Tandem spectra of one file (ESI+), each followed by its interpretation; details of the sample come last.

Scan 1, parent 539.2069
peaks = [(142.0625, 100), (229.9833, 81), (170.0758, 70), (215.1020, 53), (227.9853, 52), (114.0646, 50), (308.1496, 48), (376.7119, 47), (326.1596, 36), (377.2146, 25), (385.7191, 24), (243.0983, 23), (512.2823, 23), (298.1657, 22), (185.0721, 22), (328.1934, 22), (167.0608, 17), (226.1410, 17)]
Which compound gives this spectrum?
Mass differences fit C12H20O10 to 215.1020. RT = 212 s

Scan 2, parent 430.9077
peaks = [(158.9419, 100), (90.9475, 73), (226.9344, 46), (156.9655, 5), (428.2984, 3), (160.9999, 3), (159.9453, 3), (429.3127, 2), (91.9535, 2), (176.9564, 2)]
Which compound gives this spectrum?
Likely inorganic or metal-containing ion. RT = 677 s

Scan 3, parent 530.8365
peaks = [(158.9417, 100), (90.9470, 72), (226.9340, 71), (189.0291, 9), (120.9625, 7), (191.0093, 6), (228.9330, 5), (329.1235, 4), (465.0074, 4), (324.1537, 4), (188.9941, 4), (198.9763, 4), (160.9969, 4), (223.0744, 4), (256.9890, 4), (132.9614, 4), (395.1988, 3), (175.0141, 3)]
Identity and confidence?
Likely inorganic or metal-containing ion. RT = 646 s

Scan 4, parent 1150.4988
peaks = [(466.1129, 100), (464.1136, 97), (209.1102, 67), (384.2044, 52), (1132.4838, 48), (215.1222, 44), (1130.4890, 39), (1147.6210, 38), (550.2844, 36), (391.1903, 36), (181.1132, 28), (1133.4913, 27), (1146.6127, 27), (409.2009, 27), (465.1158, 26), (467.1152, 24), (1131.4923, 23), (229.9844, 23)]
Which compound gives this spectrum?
Mass differences fit H2O to 1132.4838, HF to 1130.4890. RT = 218 s

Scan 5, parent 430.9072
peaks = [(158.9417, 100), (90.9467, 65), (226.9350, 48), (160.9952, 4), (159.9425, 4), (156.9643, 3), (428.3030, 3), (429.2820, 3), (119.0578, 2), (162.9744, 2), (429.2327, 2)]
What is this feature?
Likely inorganic or metal-containing ion. RT = 646 s

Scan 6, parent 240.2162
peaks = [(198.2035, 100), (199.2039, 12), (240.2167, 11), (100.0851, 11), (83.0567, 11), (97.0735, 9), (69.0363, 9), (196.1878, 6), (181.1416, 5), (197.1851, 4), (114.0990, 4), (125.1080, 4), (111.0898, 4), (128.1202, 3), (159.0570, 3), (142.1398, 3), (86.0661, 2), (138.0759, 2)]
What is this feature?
Mass differences fit C2H2O to 198.2035. RT = 734 s

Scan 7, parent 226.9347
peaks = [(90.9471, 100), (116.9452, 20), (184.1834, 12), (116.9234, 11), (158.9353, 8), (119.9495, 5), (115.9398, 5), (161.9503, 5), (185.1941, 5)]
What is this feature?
Likely inorganic or metal-containing ion. RT = 691 s

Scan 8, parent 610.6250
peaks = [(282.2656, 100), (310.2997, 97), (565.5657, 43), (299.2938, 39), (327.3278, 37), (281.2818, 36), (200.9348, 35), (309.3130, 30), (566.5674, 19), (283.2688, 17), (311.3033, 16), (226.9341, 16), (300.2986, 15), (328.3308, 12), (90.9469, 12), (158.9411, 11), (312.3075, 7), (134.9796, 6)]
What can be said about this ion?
Formula candidates: C38H80N3O2+, score 0.24. Mass differences fit C2H7N to 565.5657. RT = 682 s

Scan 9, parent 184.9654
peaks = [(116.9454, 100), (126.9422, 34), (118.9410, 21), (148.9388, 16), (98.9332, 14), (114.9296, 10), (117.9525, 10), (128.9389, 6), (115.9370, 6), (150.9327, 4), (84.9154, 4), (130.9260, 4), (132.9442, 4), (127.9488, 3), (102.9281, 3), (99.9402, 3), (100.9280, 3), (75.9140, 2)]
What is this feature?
Likely inorganic or metal-containing ion. RT = 737 s

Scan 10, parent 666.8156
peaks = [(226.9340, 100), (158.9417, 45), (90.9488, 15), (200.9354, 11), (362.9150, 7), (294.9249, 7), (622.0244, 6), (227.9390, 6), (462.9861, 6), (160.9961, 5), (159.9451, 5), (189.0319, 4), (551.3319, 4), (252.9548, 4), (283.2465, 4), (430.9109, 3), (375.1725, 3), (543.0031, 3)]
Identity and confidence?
Likely inorganic or metal-containing ion. RT = 602 s

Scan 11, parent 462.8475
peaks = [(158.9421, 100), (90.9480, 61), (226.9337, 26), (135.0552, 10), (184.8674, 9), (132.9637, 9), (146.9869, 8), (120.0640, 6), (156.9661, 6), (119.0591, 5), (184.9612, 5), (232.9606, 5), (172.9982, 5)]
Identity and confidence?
Likely inorganic or metal-containing ion. RT = 588 s

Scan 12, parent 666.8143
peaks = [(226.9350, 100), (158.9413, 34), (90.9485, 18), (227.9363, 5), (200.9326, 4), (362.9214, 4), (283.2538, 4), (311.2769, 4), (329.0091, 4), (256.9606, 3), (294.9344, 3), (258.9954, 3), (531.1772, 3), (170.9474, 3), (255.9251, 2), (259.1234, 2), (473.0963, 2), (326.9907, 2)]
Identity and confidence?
Likely inorganic or metal-containing ion. RT = 648 s

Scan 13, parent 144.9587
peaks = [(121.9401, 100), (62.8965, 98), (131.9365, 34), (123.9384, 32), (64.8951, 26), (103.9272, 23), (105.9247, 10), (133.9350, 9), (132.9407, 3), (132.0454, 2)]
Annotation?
Likely inorganic or metal-containing ion. RT = 732 s

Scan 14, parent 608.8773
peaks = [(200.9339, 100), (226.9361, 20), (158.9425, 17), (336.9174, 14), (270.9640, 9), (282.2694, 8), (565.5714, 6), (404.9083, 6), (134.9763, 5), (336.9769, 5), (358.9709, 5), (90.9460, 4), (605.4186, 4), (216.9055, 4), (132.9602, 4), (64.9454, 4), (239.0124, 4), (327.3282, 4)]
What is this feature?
Likely inorganic or metal-containing ion. RT = 643 s

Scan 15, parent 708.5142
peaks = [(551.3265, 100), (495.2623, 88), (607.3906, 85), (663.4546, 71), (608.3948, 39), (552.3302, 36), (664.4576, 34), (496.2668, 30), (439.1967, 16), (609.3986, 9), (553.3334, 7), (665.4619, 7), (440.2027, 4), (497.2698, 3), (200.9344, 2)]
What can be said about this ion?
Formula candidates: C37H75NO9P+, score 0.08. Mass differences fit C2H7N to 663.4546. RT = 608 s

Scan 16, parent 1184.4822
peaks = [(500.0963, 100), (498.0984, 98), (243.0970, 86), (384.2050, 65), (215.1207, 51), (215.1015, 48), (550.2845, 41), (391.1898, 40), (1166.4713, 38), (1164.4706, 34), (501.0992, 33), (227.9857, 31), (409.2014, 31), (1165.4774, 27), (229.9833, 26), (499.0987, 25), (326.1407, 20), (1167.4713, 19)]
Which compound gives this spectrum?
Mass differences fit H2O to 1166.4713, HF to 1164.4706. RT = 221 s

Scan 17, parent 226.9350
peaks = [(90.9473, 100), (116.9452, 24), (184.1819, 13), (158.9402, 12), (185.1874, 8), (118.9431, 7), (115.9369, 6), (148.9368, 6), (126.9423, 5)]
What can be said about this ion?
Likely inorganic or metal-containing ion. RT = 650 s

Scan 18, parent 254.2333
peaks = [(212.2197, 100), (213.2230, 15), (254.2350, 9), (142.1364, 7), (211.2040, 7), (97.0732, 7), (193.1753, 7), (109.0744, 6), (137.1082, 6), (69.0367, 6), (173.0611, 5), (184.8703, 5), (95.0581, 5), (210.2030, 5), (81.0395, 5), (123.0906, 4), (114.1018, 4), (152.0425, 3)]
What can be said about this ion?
Mass differences fit C2H2O to 212.2197. RT = 733 s

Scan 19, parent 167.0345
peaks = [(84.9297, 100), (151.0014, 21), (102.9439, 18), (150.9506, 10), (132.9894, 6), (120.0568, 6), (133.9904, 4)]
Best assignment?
Likely inorganic or metal-containing ion. RT = 35 s

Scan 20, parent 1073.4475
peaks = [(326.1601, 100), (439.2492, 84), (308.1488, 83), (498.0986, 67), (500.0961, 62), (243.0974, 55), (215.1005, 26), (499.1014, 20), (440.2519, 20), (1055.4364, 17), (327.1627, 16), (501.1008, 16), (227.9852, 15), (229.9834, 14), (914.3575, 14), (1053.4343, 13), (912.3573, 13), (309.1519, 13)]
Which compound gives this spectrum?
Mass differences fit H2O to 1055.4364, HF to 1053.4343. RT = 211 s

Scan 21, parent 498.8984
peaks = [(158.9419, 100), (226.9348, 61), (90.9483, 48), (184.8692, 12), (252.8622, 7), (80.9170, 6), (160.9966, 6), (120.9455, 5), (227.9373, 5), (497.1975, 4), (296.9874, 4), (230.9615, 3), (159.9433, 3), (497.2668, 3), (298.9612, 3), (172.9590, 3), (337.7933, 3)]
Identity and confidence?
Likely inorganic or metal-containing ion. RT = 727 s

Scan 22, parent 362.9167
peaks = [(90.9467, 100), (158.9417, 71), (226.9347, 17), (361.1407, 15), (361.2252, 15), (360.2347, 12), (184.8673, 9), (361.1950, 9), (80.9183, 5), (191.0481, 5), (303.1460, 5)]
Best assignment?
Likely inorganic or metal-containing ion. RT = 579 s

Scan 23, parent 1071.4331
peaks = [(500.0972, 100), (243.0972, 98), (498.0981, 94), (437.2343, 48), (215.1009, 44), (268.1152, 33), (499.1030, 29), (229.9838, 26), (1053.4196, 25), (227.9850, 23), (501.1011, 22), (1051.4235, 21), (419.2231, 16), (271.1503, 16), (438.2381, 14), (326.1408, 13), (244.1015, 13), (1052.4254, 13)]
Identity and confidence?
Mass differences fit H2O to 1053.4196, HF to 1051.4235. RT = 226 s

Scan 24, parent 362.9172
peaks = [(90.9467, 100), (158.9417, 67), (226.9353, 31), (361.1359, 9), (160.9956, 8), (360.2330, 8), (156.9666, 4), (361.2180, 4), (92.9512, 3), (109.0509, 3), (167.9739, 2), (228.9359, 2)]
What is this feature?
Likely inorganic or metal-containing ion. RT = 722 s

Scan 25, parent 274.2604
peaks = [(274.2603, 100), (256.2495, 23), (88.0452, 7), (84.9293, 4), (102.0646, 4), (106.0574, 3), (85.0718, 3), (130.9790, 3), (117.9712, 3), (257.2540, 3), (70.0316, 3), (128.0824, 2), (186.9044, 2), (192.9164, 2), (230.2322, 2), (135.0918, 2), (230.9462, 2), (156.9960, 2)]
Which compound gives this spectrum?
Mass differences fit H2O to 256.2495. RT = 217 s

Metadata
Sample origin: Cyanobacteria
Acquired on: maXis
This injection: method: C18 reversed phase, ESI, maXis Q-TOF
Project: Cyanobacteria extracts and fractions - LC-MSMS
Keywords: Cyanobacteria
Accession: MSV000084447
